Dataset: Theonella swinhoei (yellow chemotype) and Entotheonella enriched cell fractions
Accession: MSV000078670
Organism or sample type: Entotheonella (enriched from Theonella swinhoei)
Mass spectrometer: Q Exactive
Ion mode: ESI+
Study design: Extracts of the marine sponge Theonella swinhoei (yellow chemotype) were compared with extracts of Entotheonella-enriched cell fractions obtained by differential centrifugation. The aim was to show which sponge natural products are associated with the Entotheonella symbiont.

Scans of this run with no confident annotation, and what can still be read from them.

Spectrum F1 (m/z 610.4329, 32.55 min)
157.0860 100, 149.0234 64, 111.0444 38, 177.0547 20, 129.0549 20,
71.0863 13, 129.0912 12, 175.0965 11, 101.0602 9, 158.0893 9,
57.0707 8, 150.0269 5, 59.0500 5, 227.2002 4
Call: Low-mass fragments fit 129.0912 C7H13O2+, 129.0549 C6H9O3+, 111.0444 C6H7O2+, 101.0602 C5H9O2+, 71.0863 C5H11+. No formula scored well. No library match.

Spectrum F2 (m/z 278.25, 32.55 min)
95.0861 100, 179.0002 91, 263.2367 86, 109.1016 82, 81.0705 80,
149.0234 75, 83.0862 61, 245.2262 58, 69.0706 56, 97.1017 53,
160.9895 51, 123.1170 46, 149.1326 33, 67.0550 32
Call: Low-mass fragments fit 123.1170 C9H15+, 109.1016 C8H13+, 97.1017 C7H13+, 95.0861 C7H11+, 83.0862 C6H11+, 81.0705 C6H9+, 69.0706 C5H9+, 67.0550 C5H7+. No formula scored well. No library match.

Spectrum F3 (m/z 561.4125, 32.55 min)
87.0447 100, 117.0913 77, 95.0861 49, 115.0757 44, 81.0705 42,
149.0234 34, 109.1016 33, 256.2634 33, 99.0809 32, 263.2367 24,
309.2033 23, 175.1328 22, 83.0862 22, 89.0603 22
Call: Low-mass fragments fit 117.0913 C6H13O2+, 115.0757 C6H11O2+, 109.1016 C8H13+, 99.0809 C6H11O+, 95.0861 C7H11+, 89.0603 C4H9O2+, 87.0447 C4H7O2+, 83.0862 C6H11+, 81.0705 C6H9+. No formula scored well. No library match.

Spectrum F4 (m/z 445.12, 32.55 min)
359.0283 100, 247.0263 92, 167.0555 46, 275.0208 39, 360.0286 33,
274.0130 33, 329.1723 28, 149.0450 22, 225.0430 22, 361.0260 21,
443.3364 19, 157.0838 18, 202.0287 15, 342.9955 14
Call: Low-mass fragments fit 149.0450 C5H9O5+. No formula scored well. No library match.

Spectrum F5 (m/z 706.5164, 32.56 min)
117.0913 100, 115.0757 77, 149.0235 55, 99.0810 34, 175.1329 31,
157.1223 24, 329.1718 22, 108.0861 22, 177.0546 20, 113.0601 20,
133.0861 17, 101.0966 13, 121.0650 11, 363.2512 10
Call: Low-mass fragments fit 121.0650 C8H9O+, 117.0913 C6H13O2+, 115.0757 C6H11O2+, 113.0601 C6H9O2+, 101.0966 C6H13O+, 99.0810 C6H11O+. No formula scored well. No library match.

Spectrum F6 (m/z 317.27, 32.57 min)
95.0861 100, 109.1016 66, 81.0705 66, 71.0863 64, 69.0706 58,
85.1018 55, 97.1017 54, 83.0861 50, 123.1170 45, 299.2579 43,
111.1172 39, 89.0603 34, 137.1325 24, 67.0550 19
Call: Low-mass fragments fit 111.1172 C8H15+, 109.1016 C8H13+, 97.1017 C7H13+, 95.0861 C7H11+, 89.0603 C4H9O2+, 85.1018 C6H13+, 83.0861 C6H11+, 81.0705 C6H9+, 71.0863 C5H11+, 69.0706 C5H9+, 67.0550 C5H7+. No formula scored well. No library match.

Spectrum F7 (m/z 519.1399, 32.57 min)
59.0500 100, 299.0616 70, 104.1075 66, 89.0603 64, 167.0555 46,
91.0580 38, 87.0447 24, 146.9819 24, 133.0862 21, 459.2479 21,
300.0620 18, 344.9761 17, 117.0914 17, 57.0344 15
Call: Low-mass fragments fit 117.0914 C6H13O2+, 104.1075 C5H14NO+, 89.0603 C4H9O2+, 87.0447 C4H7O2+, 59.0500 C3H7O+. No formula scored well. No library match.

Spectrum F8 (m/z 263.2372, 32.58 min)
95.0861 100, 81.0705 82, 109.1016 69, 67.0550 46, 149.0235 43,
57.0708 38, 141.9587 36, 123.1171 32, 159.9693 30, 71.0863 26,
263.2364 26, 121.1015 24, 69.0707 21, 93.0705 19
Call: Low-mass fragments fit 123.1171 C9H15+, 121.1015 C9H13+, 109.1016 C8H13+, 95.0861 C7H11+, 93.0705 C7H9+, 81.0705 C6H9+, 71.0863 C5H11+, 69.0707 C5H9+, 67.0550 C5H7+. No formula scored well. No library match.

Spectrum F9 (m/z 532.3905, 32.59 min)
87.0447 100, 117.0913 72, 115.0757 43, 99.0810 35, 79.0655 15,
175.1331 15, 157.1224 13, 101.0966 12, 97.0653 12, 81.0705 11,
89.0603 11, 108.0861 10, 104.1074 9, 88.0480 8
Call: Low-mass fragments fit 117.0913 C6H13O2+, 115.0757 C6H11O2+, 104.1074 C5H14NO+, 101.0966 C6H13O+, 99.0810 C6H11O+, 97.0653 C6H9O+, 89.0603 C4H9O2+, 87.0447 C4H7O2+, 81.0705 C6H9+. No formula scored well. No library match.

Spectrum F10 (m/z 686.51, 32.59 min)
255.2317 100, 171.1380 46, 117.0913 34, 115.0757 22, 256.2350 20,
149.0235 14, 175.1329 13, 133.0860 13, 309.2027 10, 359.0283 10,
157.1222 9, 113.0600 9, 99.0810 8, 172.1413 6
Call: Low-mass fragments fit 117.0913 C6H13O2+, 115.0757 C6H11O2+, 113.0600 C6H9O2+, 99.0810 C6H11O+. No formula scored well. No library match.

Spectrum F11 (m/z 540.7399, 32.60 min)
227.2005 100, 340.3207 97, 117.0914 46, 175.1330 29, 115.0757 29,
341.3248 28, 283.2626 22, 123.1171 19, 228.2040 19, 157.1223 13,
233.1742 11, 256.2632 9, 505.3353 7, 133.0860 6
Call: Low-mass fragments fit 123.1171 C9H15+, 117.0914 C6H13O2+, 115.0757 C6H11O2+. No formula scored well. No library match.

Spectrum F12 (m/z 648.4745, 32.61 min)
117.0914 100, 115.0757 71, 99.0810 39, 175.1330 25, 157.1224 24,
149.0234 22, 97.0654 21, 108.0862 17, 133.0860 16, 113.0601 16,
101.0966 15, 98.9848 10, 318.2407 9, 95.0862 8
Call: Low-mass fragments fit 117.0914 C6H13O2+, 115.0757 C6H11O2+, 113.0601 C6H9O2+, 101.0966 C6H13O+, 99.0810 C6H11O+, 97.0654 C6H9O+, 95.0862 C7H11+. No formula scored well. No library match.

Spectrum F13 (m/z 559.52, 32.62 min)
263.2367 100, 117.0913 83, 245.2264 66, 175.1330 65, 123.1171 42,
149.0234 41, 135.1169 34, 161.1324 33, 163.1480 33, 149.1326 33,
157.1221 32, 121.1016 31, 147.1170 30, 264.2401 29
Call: Low-mass fragments fit 149.1326 C11H17+, 147.1170 C11H15+, 135.1169 C10H15+, 123.1171 C9H15+, 121.1016 C9H13+, 117.0913 C6H13O2+. No formula scored well. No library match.

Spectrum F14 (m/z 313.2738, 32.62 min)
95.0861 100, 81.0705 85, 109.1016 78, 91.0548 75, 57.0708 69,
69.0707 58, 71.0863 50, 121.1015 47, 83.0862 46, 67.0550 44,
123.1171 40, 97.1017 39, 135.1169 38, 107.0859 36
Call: Low-mass fragments fit 123.1171 C9H15+, 109.1016 C8H13+, 107.0859 C8H11+, 97.1017 C7H13+, 95.0861 C7H11+, 91.0548 C7H7+, 83.0862 C6H11+, 81.0705 C6H9+, 71.0863 C5H11+, 69.0707 C5H9+, 67.0550 C5H7+. No formula scored well. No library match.

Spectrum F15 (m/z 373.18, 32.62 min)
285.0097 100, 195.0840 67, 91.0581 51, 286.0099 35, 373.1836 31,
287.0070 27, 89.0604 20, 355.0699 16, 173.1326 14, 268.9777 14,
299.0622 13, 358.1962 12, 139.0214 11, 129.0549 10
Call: Low-mass fragments fit 173.1326 C13H17+, 129.0549 C6H9O3+, 89.0604 C4H9O2+. No formula scored well. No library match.

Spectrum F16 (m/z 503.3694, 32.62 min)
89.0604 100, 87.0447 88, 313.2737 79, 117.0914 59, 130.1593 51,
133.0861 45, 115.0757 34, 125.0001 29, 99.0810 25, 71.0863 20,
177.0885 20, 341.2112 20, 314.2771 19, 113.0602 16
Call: Low-mass fragments fit 130.1593 C8H20N+, 117.0914 C6H13O2+, 115.0757 C6H11O2+, 113.0602 C6H9O2+, 99.0810 C6H11O+, 89.0604 C4H9O2+, 87.0447 C4H7O2+, 71.0863 C5H11+. No formula scored well. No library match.

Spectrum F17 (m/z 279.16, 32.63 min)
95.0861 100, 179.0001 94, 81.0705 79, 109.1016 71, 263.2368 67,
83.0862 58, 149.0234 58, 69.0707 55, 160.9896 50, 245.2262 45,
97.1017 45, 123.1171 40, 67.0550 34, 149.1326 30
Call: Low-mass fragments fit 149.1326 C11H17+, 123.1171 C9H15+, 109.1016 C8H13+, 97.1017 C7H13+, 95.0861 C7H11+, 83.0862 C6H11+, 81.0705 C6H9+, 69.0707 C5H9+, 67.0550 C5H7+. No formula scored well. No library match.

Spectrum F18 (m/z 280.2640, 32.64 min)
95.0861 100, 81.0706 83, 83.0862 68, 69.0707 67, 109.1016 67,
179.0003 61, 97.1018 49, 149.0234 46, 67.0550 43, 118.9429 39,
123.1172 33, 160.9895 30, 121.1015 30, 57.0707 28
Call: Low-mass fragments fit 123.1172 C9H15+, 121.1015 C9H13+, 109.1016 C8H13+, 97.1018 C7H13+, 95.0861 C7H11+, 83.0862 C6H11+, 81.0706 C6H9+, 69.0707 C5H9+, 67.0550 C5H7+. No formula scored well. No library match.

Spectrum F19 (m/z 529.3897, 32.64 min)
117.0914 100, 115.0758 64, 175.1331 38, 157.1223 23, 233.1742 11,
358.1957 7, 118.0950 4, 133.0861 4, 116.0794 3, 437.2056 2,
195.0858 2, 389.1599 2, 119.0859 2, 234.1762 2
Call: Low-mass fragments fit 117.0914 C6H13O2+, 115.0758 C6H11O2+. No formula scored well. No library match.

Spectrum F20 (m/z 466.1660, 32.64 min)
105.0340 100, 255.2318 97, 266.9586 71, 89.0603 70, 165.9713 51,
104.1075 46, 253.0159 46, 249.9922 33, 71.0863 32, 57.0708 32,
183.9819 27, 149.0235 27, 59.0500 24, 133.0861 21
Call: Low-mass fragments fit 104.1075 C5H14NO+, 89.0603 C4H9O2+, 71.0863 C5H11+, 59.0500 C3H7O+. No formula scored well. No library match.

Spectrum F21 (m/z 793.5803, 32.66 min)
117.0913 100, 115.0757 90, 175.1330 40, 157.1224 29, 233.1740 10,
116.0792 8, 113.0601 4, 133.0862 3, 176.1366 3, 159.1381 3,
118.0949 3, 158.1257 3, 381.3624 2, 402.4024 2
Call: Low-mass fragments fit 117.0913 C6H13O2+, 115.0757 C6H11O2+. No formula scored well. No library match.

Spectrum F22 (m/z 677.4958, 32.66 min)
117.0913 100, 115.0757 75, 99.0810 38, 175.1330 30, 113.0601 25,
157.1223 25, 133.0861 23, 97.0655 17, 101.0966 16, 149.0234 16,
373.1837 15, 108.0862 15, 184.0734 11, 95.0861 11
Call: Low-mass fragments fit 117.0913 C6H13O2+, 115.0757 C6H11O2+, 113.0601 C6H9O2+, 101.0966 C6H13O+, 99.0810 C6H11O+, 97.0655 C6H9O+, 95.0861 C7H11+. No formula scored well. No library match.

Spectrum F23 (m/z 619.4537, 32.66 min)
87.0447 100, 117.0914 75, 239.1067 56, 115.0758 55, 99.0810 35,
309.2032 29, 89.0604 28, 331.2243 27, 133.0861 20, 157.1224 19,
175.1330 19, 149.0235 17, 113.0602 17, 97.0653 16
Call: Low-mass fragments fit 117.0914 C6H13O2+, 115.0758 C6H11O2+, 113.0602 C6H9O2+, 99.0810 C6H11O+, 97.0653 C6H9O+, 89.0604 C4H9O2+, 87.0447 C4H7O2+. No formula scored well. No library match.

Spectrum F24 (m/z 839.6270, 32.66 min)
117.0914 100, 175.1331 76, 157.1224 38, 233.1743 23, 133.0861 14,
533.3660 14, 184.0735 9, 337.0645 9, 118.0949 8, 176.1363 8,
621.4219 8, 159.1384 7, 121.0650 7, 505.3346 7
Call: Low-mass fragments fit 159.1384 C9H19O2+, 121.0650 C8H9O+, 117.0914 C6H13O2+. No formula scored well. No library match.

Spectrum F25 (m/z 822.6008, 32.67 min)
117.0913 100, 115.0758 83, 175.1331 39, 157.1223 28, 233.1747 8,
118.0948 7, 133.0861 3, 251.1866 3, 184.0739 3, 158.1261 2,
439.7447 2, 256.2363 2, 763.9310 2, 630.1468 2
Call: Low-mass fragments fit 117.0913 C6H13O2+, 115.0758 C6H11O2+. No formula scored well. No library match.

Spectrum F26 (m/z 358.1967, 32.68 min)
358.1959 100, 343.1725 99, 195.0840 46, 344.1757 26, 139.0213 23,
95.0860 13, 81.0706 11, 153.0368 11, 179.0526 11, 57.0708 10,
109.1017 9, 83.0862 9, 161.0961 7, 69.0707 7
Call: Low-mass fragments fit 109.1017 C8H13+, 95.0860 C7H11+, 83.0862 C6H11+, 81.0706 C6H9+, 69.0707 C5H9+. No formula scored well. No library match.

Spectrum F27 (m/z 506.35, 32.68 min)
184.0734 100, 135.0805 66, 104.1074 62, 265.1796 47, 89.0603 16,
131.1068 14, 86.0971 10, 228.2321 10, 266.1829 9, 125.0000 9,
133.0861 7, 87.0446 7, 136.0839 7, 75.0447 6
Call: Low-mass fragments fit 104.1074 C5H14NO+, 89.0603 C4H9O2+, 87.0446 C4H7O2+, 86.0971 C5H12N+, 75.0447 C3H7O2+. No formula scored well. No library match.

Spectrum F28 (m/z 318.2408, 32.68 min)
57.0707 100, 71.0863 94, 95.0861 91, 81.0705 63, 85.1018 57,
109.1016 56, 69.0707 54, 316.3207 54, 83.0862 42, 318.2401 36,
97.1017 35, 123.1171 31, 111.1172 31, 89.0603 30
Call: Low-mass fragments fit 123.1171 C9H15+, 111.1172 C8H15+, 109.1016 C8H13+, 97.1017 C7H13+, 95.0861 C7H11+, 89.0603 C4H9O2+, 85.1018 C6H13+, 83.0862 C6H11+, 81.0705 C6H9+, 71.0863 C5H11+, 69.0707 C5H9+. No formula scored well. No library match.

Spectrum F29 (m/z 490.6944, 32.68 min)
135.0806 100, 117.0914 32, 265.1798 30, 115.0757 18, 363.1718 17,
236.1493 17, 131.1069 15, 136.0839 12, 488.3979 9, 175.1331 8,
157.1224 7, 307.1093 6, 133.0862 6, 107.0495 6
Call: Low-mass fragments fit 131.1069 C7H15O2+, 117.0914 C6H13O2+, 115.0757 C6H11O2+, 107.0495 C7H7O+. No formula scored well. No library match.
